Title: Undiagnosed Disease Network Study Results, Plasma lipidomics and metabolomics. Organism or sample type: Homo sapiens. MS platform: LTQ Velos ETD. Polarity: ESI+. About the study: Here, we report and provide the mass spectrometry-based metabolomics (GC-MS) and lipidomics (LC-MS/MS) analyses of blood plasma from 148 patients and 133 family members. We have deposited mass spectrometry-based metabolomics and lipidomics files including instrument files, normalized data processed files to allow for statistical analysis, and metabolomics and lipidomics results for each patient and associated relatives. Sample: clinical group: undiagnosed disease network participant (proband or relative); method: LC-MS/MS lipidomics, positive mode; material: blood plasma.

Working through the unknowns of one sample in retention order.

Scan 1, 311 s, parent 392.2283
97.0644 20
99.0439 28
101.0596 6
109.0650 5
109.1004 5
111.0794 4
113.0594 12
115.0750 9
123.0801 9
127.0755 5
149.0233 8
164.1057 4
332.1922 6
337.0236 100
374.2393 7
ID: Best ion formula, uncertain: C18H34NO8+. A better scan would help confirm this.

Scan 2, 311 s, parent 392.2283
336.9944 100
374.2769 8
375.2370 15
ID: Best ion formula, uncertain: C18H34NO8+. A better scan would help confirm this. Much of the strong signal is not assigned to this ion.

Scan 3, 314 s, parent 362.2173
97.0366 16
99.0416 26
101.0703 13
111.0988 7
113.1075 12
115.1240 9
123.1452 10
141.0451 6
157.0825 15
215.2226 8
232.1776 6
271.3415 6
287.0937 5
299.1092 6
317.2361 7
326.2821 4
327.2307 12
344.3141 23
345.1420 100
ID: Ion formula C17H32NO7+; adduct and structure open. A better scan would help confirm this. Much of the strong signal is not assigned to this ion.

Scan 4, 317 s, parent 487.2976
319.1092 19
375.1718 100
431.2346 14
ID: [M+H]+ of C29H43O4P; best candidate, uncertain: CC(C)(C)c1cc2c(c(C(C)(C)C)c1)OP(=O)(O)Oc1c(cc(C(C)(C)C)cc1C(C)(C)C)C2. Likely class: Organic phosphoric acids and derivatives.
Peak formulas, by exact mass: 431.2346: C25H36O4P+ | 375.1718: C21H28O4P+ | 319.1092: C17H20O4P+
Possible structures for C29H43O4P [M+H]+ (probability): CC(C)(C)c1cc2c(c(C(C)(C)C)c1)OP(=O)(O)Oc1c(cc(C(C)(C)C)cc1C(C)(C)C)C2 0.54 | CC(C)(C)c1ccc2c(C(C)(C)C)c1Cc1c(C(C)(C)C)ccc(c1C(C)(C)C)OP(=O)(O)O2 0.04 | COP1(=O)Oc2c(cc(C(C)(C)C)cc2C(C)(C)C)-c2cc(C(C)(C)C)cc(C(C)(C)C)c2O1 0.04 | CC(C)(C)c1cc2c(c(C(C)(C)C)c1)Cc1c(cc(C(C)(C)C)cc1C(C)(C)C)OP(=O)(O)O2 0.04 | other 0.34

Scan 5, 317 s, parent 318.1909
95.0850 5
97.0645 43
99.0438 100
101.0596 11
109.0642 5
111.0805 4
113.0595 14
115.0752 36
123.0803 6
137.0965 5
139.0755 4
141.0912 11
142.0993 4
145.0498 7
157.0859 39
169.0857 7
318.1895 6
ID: Ion C15H28NO6+, likely [M+NH4]+ of C15H24O6; structure open.
Peak formulas, by exact mass: 318.1895: C15H28NO6+ precursor | 169.0857: C9H13O3+ | 157.0859: C8H13O3+ | 145.0498: C6H9O4+ | 141.0912: C8H13O2+ | 139.0755: C8H11O2+ | 137.0965: C9H13O+ | 123.0803: C8H11O+ | 115.0752: C6H11O2+ | 113.0595: C6H9O2+ | 111.0805: C7H11O+ | 109.0642: C7H9O+ | 101.0596: C5H9O2+ | 99.0438: C5H7O2+ | 97.0645: C6H9O+ | 95.0850: C7H11+
Possible structures for C15H24O6 [M+NH4]+ (probability): CC=COC1C(C2COC(C)(C)O2)OC2OC(C)(C)OC21 0.11 | other 0.89

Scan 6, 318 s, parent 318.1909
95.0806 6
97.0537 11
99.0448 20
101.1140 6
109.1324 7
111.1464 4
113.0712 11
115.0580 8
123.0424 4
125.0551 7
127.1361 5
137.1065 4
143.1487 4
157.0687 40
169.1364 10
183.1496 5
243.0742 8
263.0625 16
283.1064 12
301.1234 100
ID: Ion formula C15H28NO6+; adduct and structure open. A better scan would help confirm this. Much of the strong signal is not assigned to this ion.

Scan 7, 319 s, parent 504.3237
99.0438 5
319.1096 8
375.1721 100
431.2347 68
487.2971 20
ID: Best ion formula, uncertain: C29H47NO4P+.
Peak formulas, by exact mass: 487.2971: C29H44O4P+ | 431.2347: C25H36O4P+ | 375.1721: C21H28O4P+ | 319.1096: C17H20O4P+
Possible structures for C29H43O4P [M+NH4]+ (probability): CC(C)(C)c1cc2c(c(C(C)(C)C)c1)OP(=O)(O)Oc1c(cc(C(C)(C)C)cc1C(C)(C)C)C2 0.47 | other 0.53

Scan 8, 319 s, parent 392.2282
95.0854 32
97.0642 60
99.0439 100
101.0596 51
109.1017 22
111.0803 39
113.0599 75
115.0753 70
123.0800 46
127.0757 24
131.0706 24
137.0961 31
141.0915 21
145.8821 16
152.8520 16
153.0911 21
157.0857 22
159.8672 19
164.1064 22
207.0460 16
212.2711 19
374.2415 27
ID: Candidate ion formulas, none certain: C18H34NO8+, score 0.56. The first would be C18H30O8 as [M+NH4]+. Assuming C18H34NO8+: fragment formulas: 164.1064 C10H14NO+, 157.0857 C8H13O3+, 153.0911 C9H13O2+, 141.0915 C8H13O2+, 137.0961 C9H13O+, 131.0706 C6H11O3+, 127.0757 C7H11O2+, 123.0800 C8H11O+, 115.0753 C6H11O2+, 113.0599 C6H9O2+, 111.0803 C7H11O+, 109.1017 C8H13+, 101.0596 C5H9O2+, 99.0439 C5H7O2+, 97.0642 C6H9O+, 95.0854 C7H11+.
